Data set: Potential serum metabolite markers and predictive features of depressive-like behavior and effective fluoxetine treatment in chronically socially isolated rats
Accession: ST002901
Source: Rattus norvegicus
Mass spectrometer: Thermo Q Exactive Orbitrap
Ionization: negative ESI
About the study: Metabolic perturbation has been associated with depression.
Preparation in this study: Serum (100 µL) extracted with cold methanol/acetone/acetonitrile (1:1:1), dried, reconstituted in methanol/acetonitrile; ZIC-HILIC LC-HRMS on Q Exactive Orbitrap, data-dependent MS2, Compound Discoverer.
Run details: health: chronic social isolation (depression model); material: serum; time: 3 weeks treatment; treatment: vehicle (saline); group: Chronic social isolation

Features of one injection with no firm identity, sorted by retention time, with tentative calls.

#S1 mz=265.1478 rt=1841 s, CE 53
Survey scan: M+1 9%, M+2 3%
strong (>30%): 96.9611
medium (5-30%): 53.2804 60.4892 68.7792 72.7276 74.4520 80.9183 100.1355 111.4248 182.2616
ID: Tentative composition C12H25O4S-. Some main peaks are unassigned, so the spectrum may be mixed.

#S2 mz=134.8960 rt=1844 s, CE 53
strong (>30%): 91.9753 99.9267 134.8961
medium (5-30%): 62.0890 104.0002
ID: Reads as inorganic or metal-containing ion. A better scan would help confirm this.

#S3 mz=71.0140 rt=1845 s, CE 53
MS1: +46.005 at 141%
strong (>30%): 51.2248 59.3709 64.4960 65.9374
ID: Tentative composition C3H3O2-. Another ion of the same compound would help confirm this. Some main peaks are unassigned, so the spectrum may be mixed.

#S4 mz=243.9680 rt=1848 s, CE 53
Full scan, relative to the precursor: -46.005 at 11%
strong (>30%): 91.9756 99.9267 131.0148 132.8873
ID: Reads as inorganic or metal-containing ion.

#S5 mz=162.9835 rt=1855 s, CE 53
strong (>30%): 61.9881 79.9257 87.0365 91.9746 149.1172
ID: Reads as inorganic or metal-containing ion. The spectrum may be mixed.

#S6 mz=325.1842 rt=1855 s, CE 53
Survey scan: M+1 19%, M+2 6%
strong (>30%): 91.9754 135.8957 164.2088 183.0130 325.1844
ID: Composition C18H29O3S-; not identified further. A better scan would help confirm this. Some main peaks are unassigned, so the spectrum may be mixed.

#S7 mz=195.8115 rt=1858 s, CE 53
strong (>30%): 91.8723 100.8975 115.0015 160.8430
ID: Reads as inorganic or metal-containing ion.

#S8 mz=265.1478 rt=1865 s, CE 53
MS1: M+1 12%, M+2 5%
strong (>30%): 88.9586 96.9614 [HO4S-] 154.0252 265.1479 [C12H25O4S- (precursor)]
medium (5-30%): 240.8468
ID: Tentative composition C12H25O4S-.
Chance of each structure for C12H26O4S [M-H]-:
- Dodecyl sulfate, CCCCCCCCCCCCOS(=O)(=O)O: 0.34
- other: 0.66

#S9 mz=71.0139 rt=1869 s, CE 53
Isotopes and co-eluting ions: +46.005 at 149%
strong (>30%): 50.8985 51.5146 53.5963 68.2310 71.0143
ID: Tentative composition C3H3O2-. Another ion of the same compound would help confirm this. Some main peaks are unassigned, so the spectrum may be mixed.

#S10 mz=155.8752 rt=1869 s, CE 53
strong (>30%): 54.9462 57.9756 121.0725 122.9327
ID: Reads as inorganic or metal-containing ion.

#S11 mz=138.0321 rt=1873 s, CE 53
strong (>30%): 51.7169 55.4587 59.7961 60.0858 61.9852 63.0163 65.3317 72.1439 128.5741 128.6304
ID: Tentative composition C3H9NO3P-. Some main peaks are unassigned, so the spectrum may be mixed. The spectrum may be mixed.

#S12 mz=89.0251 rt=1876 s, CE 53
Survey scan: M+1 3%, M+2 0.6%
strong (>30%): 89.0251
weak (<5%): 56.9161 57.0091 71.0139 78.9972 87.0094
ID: Neutral losses: H2O to 71.0139. Formula: undetermined. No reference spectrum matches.

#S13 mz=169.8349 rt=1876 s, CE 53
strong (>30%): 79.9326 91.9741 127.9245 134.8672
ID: Reads as inorganic or metal-containing ion.

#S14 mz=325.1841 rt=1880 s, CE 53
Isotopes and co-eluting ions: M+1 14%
strong (>30%): 77.0562 79.9576 119.0516 [C8H7O-] 126.0504 163.0173 183.0131 [C8H7O3S-] 325.1865 [C18H29O3S- (precursor)]
ID: Ion C18H29O3S-, likely [M-H]- of C18H30O3S; structure open. Class: Benzene and substituted derivatives. A better scan would help confirm this.
Chance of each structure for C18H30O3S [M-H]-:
- 4-dodecan-3-ylbenzenesulfonic acid, CCCCCCCCCC(CC)c1ccc(S(=O)(=O)O)cc1: 0.12
- 2-dodecan-3-ylbenzenesulfonic acid, CCCCCCCCCC(CC)c1ccccc1S(=O)(=O)O: 0.05
- 4-dodecan-2-ylbenzenesulfonic acid, CCCCCCCCCCC(C)c1ccc(S(=O)(=O)O)cc1: 0.04
- other: 0.79

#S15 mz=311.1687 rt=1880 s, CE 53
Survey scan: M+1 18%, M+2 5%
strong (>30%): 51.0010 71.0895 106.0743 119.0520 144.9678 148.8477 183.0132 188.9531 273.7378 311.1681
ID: Tentative composition C17H27O3S-. A better scan would help confirm this. Some main peaks are unassigned, so the spectrum may be mixed.

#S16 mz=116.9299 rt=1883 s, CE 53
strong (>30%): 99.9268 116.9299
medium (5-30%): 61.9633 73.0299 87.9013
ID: Reads as inorganic or metal-containing ion. The spectrum may be mixed.

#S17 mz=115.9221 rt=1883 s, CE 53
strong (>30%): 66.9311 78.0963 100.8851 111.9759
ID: Reads as inorganic or metal-containing ion.

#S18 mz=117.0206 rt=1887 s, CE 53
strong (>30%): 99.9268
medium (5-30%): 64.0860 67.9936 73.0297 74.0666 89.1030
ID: Reads as inorganic or metal-containing ion. A better scan would help confirm this. The spectrum may be mixed.

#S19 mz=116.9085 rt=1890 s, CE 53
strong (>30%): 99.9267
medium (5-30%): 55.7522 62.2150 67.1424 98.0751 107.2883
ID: Reads as inorganic or metal-containing ion. A better scan would help confirm this. The spectrum may be mixed.

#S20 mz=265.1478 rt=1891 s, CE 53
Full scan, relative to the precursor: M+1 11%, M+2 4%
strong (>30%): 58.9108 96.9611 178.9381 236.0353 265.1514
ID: Ion C12H25O4S-, likely [M-H]- of C12H26O4S; structure open.

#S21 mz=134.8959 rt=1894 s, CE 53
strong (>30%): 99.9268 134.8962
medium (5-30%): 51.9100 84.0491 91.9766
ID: Reads as inorganic or metal-containing ion.

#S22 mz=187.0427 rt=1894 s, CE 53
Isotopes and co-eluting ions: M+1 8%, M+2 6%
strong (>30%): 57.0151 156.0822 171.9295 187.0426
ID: Tentative composition C8H11O3S-. A better scan would help confirm this. Some main peaks are unassigned, so the spectrum may be mixed.

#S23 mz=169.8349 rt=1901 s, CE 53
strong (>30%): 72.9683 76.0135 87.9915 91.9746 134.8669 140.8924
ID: Reads as inorganic or metal-containing ion.

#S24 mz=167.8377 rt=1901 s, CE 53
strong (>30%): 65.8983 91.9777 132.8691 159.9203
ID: Reads as inorganic or metal-containing ion.

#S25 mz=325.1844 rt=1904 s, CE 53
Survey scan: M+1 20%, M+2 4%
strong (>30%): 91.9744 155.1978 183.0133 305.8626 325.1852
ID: Tentative composition C18H29O3S-. A better scan would help confirm this.

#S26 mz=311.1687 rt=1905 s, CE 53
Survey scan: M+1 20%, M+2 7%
strong (>30%): 82.0033 164.9142 183.0131 [C8H7O3S-] 311.1682 [C17H27O3S- (precursor)]
ID: Ion C17H27O3S-, likely [M-H]- of C17H28O3S; structure open. A better scan would help confirm this.
Chance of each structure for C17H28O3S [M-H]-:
- C11-LAS, CCCCCCC(CCCC)c1ccc(S(=O)(=O)O)cc1: 0.23
- 4-undecan-3-ylbenzenesulfonic acid, CCCCCCCCC(CC)c1ccc(S(=O)(=O)O)cc1: 0.09
- 4-undecan-6-ylbenzenesulfonic acid, CCCCCC(CCCCC)c1ccc(S(=O)(=O)O)cc1: 0.04
- other: 0.64

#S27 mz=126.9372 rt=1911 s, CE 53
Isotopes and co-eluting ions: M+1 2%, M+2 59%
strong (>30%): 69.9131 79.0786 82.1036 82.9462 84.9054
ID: Reads as inorganic or metal-containing ion.

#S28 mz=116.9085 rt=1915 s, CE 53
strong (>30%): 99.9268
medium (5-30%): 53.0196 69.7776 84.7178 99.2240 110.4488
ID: Reads as inorganic or metal-containing ion. A better scan would help confirm this. The spectrum may be mixed.

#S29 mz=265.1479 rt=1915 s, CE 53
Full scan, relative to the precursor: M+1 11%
strong (>30%): 96.9610 [HO4S-] 117.8584 148.0763 251.9974
ID: Tentative composition C12H25O4S-.
Chance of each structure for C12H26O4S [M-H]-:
- Dodecyl sulfate, CCCCCCCCCCCCOS(=O)(=O)O: 0.34
- other: 0.66

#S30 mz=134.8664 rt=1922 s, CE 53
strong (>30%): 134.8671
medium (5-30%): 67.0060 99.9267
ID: Reads as inorganic or metal-containing ion. A better scan would help confirm this. The spectrum may be mixed.

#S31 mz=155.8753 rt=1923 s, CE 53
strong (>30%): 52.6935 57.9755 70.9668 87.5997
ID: Reads as inorganic or metal-containing ion. A better scan would help confirm this.

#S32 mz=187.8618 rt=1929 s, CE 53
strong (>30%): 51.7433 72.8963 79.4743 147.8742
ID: Reads as inorganic or metal-containing ion. A better scan would help confirm this.

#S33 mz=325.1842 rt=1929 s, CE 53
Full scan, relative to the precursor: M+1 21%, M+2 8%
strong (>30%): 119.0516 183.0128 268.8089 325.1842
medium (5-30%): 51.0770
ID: Tentative composition C18H29O3S-. A better scan would help confirm this.

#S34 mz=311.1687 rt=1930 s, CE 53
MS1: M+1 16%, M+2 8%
strong (>30%): 119.0513 [C8H7O-] 183.0131 [C8H7O3S-] 311.1689 [C17H27O3S- (precursor)]
medium (5-30%): 57.0535
ID: Tentatively C11-LAS, CCCCCCC(CCCC)c1ccc(S(=O)(=O)O)cc1 or a related isomer (C17H28O3S, [M-H]-).
Chance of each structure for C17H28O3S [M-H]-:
- C11-LAS, CCCCCCC(CCCC)c1ccc(S(=O)(=O)O)cc1: 0.37
- 4-undecan-3-ylbenzenesulfonic acid, CCCCCCCCC(CC)c1ccc(S(=O)(=O)O)cc1: 0.04
- other: 0.59
